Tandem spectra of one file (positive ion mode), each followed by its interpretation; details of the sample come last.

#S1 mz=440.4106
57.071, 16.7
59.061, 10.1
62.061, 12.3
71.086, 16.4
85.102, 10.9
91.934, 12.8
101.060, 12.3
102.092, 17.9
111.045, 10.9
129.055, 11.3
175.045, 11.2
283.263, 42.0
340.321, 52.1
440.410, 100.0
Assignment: C27H54NO3+; most likely C27H53NO3 as [M+H]+. No structure assigned. This scan alone may not settle the call. Elutes at 6.4 min.
Possible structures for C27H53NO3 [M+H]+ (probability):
  CCCCCCCCCCCCCCCC(=O)OCCN1C(C)(C)CC(O)CC1(C)C (in silico): 18%
  none of these: 82%
Peak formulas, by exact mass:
  57.071 C4H9+
  62.061 C2H8NO+
  71.086 C5H11+
  85.102 C6H13+
  101.060 C5H9O2+
  102.092 C5H12NO+
  111.045 C6H7O2+
  129.055 C6H9O3+
  283.263 C18H35O2+
  340.321 C21H42NO2+
  440.410 C27H54NO3+ (precursor)

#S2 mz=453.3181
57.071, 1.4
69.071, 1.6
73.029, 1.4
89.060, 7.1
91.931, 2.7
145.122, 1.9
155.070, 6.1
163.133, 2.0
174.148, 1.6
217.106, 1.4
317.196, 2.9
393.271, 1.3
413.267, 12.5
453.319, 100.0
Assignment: Best ion formula, uncertain: C24H46NaO6+. This scan alone may not settle the call. Elutes at 6.6 min.
Peak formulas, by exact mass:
  57.071 C4H9+
  69.071 C5H9+
  73.029 C3H5O2+
  145.122 C8H17O2+
  155.070 C8H11O3+
  163.133 C8H19O3+
  217.106 C8H18NaO5+
  453.319 C24H46NaO6+ (precursor)

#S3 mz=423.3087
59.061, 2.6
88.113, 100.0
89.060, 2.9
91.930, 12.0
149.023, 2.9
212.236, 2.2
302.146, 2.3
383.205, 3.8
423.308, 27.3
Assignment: The ion is C23H44NaO5+. Another ion of the same compound would help confirm this. Much of the strong signal is not assigned to this ion. Elutes at 6.3 min.

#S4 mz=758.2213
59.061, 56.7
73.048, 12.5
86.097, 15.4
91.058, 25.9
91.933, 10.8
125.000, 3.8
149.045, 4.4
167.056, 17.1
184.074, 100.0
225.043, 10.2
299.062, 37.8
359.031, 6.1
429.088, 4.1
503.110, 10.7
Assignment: Reads as siloxane background ion. This scan alone may not settle the call. Elutes at 6.5 min.

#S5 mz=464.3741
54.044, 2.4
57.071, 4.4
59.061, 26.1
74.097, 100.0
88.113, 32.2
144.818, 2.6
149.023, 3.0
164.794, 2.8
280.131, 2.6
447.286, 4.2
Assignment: Best ion formula, uncertain: C28H50NO4+. This scan alone may not settle the call. Elutes at 6.4 min.
Peak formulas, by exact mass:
  57.071 C4H9+
  74.097 C4H12N+
  88.113 C5H14N+

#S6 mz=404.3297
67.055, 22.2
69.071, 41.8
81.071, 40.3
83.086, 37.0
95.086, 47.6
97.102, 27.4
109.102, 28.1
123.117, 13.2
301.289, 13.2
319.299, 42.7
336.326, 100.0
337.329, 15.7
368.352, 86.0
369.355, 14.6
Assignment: Best ion formula, uncertain: C23H47ClNO2+. Elutes at 6.2 min.
Peak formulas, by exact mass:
  67.055 C5H7+
  69.071 C5H9+
  81.071 C6H9+
  83.086 C6H11+
  95.086 C7H11+
  97.102 C7H13+
  109.102 C8H13+
  123.117 C9H15+
  336.326 C22H42NO+ (CH5ClO lost)
  368.352 C23H46NO2+ (HCl lost)

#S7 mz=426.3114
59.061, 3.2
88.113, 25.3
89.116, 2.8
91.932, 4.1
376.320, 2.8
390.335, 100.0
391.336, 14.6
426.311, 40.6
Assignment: Precursor loses HCl to 390.335. Low-mass fragments fit 88.113 C5H14N+. No confident formula. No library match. Elutes at 6.1 min.

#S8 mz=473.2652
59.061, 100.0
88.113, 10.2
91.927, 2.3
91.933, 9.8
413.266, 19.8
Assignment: Low-mass fragments fit 88.113 C5H14N+, 59.061 C2H7N2+. Formula candidates: C26H37N2O6+, score 0.16. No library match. Elutes at 6.2 min.

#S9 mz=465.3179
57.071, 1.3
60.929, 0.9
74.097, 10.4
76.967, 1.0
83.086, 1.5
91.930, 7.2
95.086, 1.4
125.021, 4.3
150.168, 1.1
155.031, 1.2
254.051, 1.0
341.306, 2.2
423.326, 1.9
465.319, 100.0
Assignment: Best ion formula, uncertain: C25H46NaO6+. Elutes at 6.6 min.

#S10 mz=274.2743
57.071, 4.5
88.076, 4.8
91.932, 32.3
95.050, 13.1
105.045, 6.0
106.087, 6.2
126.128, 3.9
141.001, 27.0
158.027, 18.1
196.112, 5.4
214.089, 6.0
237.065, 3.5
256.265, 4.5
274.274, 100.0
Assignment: The ion is C16H36NO2+. Elutes at 6.3 min.

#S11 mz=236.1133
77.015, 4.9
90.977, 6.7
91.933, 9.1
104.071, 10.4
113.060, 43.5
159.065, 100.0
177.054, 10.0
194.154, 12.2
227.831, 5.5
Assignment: [M+NH4]+ of C9H14O6; probably triacetin, CC(=O)OCC(COC(C)=O)OC(C)=O or a near isomer. Elutes at 6.4 min.
Possible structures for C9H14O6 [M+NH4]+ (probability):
  triacetin, CC(=O)OCC(COC(C)=O)OC(C)=O: 40%
  1,1-diacetyloxypropan-2-yl acetate, CC(=O)OC(C)C(OC(C)=O)OC(C)=O: 4%
  none of these: 56%
Peak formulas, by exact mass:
  113.060 C6H9O2+
  159.065 C7H11O4+ (C2H7NO2 lost)

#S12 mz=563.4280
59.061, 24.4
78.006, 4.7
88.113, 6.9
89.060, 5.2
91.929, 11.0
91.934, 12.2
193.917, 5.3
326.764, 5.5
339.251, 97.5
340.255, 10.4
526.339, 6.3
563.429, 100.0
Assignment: Low-mass fragments fit 89.060 C4H9O2+, 88.113 C5H14N+, 59.061 C2H7N2+. No confident formula. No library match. Elutes at 6.5 min.

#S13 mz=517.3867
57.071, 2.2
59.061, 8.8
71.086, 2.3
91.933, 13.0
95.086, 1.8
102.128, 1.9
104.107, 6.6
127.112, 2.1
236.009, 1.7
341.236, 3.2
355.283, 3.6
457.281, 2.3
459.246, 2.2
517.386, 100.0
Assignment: Low-mass fragments fit 104.107 C5H14NO+, 102.128 C6H16N+, 95.086 C7H11+, 71.086 C5H11+, 59.061 C2H7N2+, 57.071 C4H9+. No confident formula. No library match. Elutes at 6.5 min.

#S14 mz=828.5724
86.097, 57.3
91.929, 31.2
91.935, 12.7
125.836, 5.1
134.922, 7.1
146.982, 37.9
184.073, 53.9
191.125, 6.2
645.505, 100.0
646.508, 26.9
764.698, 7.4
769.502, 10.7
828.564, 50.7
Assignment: Precursor loses C3H9N to 769.502. Low-mass fragments fit 86.097 C5H12N+. No confident formula. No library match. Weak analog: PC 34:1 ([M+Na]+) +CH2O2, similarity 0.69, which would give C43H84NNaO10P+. Elutes at 6.5 min.

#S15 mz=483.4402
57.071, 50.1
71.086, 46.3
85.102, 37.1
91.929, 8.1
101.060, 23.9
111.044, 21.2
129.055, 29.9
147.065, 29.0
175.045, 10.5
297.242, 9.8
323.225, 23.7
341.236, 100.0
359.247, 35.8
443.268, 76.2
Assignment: C30H59O4+; most likely C30H58O4 as [M+H]+. No structure assigned. Much of the strong signal is not assigned to this ion. Elutes at 6.7 min.

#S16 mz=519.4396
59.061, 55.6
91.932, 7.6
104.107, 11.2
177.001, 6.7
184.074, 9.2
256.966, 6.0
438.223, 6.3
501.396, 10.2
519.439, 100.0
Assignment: The ion is C31H60NaO4+. Another ion of the same compound would help confirm this. Elutes at 6.3 min.

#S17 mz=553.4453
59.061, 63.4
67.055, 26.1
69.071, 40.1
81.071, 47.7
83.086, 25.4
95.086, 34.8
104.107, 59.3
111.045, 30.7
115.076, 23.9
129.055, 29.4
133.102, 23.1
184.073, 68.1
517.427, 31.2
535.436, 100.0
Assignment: Precursor loses H2O to 535.436, 2 H2O to 517.427. Low-mass fragments fit 133.102 C10H13+, 104.107 C5H14NO+, 95.086 C7H11+, 83.086 C6H11+, 81.071 C6H9+, 69.071 C5H9+, 67.055 C5H7+, 59.061 C2H7N2+. No confident formula. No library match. Elutes at 6.7 min.

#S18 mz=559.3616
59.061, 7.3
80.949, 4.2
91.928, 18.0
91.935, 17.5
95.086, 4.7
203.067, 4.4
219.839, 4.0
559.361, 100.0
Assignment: Low-mass fragments fit 95.086 C7H11+, 59.061 C2H7N2+. No confident formula. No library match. Elutes at 6.4 min.

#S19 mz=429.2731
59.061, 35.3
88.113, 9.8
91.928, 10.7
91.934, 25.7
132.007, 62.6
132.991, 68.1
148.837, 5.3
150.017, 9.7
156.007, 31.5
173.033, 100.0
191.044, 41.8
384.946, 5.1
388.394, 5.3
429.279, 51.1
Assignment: Low-mass fragments fit 88.113 C5H14N+, 59.061 C2H7N2+. No confident formula. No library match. Elutes at 6.5 min.

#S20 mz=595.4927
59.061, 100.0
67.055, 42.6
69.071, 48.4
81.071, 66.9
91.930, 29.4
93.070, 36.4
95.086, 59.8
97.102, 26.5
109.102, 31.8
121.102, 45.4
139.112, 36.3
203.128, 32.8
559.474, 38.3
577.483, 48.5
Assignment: Best ion formula, uncertain: C36H67O6+. Elutes at 6.6 min.
Peak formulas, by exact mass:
  67.055 C5H7+
  69.071 C5H9+
  81.071 C6H9+
  93.070 C7H9+
  95.086 C7H11+
  97.102 C7H13+
  109.102 C8H13+
  121.102 C9H13+
  139.112 C9H15O+
  203.128 C10H19O4+
  559.474 C36H63O4+ (2 H2O lost)
  577.483 C36H65O5+ (H2O lost)

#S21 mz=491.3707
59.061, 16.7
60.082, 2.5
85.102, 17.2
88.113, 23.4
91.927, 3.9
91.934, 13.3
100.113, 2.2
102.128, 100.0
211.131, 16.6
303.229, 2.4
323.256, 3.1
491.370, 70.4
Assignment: Low-mass fragments fit 102.128 C6H16N+, 88.113 C5H14N+, 85.102 C6H13+, 59.061 C2H7N2+. No confident formula. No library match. Elutes at 6.6 min.

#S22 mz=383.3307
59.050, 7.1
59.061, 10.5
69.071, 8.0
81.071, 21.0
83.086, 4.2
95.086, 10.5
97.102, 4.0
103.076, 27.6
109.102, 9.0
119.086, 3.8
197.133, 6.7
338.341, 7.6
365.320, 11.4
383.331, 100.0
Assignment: Best ion formula, uncertain: C27H43O+. Class: Steroids and steroid derivatives. Elutes at 6.5 min.
Possible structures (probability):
  alfacalcidol, C=C1C(=CC=C2CCCC3(C)C2CCC3C(C)CCCC(C)C)CC(O)CC1O as [M+H-H2O]+: 11%
  C=C1CCC(O)CC1=CC=C1CCCC2(C)C1C=CC2C(C)CCCC(C)C as [M+H]+: 5%
  7alpha,25-dihydroxycholesterol, CC(CCCC(C)(C)O)C1CCC2C3C(O)C=C4CC(O)CCC4(C)C3CCC12C as [M+H-2H2O]+: 4%
  25-Dehydrovitamin D3, C=C(C)CCCC(C)C1CCC2C(=CC=C3CC(O)CCC3=C)CCCC21C as [M+H]+: 4%
  none of these: 76%
Peak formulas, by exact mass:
  59.050 C3H7O+
  69.071 C5H9+
  81.071 C6H9+
  83.086 C6H11+
  95.086 C7H11+
  97.102 C7H13+
  109.102 C8H13+
  119.086 C9H11+
  197.133 C15H17+
  365.320 C27H41+ (H2O lost)
  383.331 C27H43O+ (precursor)

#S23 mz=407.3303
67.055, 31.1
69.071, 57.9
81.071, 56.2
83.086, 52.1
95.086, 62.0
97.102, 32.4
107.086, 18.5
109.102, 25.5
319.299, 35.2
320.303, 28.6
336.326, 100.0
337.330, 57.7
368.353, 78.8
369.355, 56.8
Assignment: Low-mass fragments fit 109.102 C8H13+, 107.086 C8H11+, 97.102 C7H13+, 95.086 C7H11+, 83.086 C6H11+, 81.071 C6H9+, 69.071 C5H9+, 67.055 C5H7+. No confident formula. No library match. Elutes at 6.2 min.

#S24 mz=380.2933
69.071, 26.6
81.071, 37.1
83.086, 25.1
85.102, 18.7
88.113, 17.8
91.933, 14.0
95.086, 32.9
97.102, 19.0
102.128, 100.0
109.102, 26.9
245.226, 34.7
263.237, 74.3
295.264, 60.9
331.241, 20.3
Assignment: Low-mass fragments fit 109.102 C8H13+, 102.128 C6H16N+, 97.102 C7H13+, 95.086 C7H11+, 88.113 C5H14N+, 85.102 C6H13+, 83.086 C6H11+, 81.071 C6H9+, 69.071 C5H9+. Formula candidates: C19H43NO4P+, score 0.16. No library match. Elutes at 6.5 min.

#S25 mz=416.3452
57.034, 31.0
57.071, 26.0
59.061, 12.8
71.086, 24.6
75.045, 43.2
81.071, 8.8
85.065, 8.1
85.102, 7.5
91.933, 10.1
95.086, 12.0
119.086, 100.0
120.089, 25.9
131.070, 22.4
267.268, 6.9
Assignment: Best ion formula, uncertain: C24H47O5+. Elutes at 6.1 min.

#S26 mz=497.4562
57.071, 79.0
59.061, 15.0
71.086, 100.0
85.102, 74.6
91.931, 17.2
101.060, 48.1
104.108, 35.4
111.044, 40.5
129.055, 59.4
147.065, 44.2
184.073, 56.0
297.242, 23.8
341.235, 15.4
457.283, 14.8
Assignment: Low-mass fragments fit 104.108 C5H14NO+, 85.102 C6H13+, 71.086 C5H11+, 59.061 C2H7N2+, 57.071 C4H9+. No confident formula. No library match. Elutes at 6.6 min.

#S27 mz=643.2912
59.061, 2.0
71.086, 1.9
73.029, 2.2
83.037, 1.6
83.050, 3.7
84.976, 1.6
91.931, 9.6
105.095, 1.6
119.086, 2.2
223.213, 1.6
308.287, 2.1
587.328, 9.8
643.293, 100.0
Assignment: Best ion formula, uncertain: C33H50NaO7P2+. Another ion of the same compound would help confirm this. Elutes at 6.7 min.

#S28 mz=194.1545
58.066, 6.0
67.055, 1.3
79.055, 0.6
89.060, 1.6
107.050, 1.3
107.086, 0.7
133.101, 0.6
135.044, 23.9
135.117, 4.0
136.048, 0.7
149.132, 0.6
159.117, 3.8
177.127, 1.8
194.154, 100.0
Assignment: C12H20NO+; most likely C12H19NO as [M+H]+. No structure assigned. Elutes at 6.3 min.

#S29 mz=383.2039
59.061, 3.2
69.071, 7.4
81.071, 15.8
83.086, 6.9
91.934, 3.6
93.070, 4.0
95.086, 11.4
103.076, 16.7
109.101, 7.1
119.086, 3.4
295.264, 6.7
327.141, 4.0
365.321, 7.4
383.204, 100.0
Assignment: Likely Tributyl citrate, CCCCOC(=O)CC(O)(CC(=O)OCCCC)C(=O)OCCCC (C18H32O7, [M+Na]+). This scan alone may not settle the call. Elutes at 6.5 min.
Possible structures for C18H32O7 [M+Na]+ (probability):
  Tributyl citrate, CCCCOC(=O)CC(O)(CC(=O)OCCCC)C(=O)OCCCC: 74%
  none of these: 26%
Peak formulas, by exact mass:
  69.071 C5H9+
  81.071 C6H9+
  83.086 C6H11+
  93.070 C7H9+
  95.086 C7H11+
  103.076 C5H11O2+ from *C(=O)OCCCC
  109.101 C8H13+
  119.086 C9H11+
  327.141 C14H24NaO7+ (C4H8 lost)
  383.204 C18H32NaO7+ (precursor)

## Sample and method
Source: Homo sapiens
Instrument: Q-Exactive
Preparation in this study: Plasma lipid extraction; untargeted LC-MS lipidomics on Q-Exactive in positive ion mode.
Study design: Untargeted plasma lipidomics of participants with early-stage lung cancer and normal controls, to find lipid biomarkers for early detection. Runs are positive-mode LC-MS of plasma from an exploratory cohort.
Method: positive mode LC-MS, Q-Exactive
Material: plasma
Clinical group: early-stage lung cancer
Dataset: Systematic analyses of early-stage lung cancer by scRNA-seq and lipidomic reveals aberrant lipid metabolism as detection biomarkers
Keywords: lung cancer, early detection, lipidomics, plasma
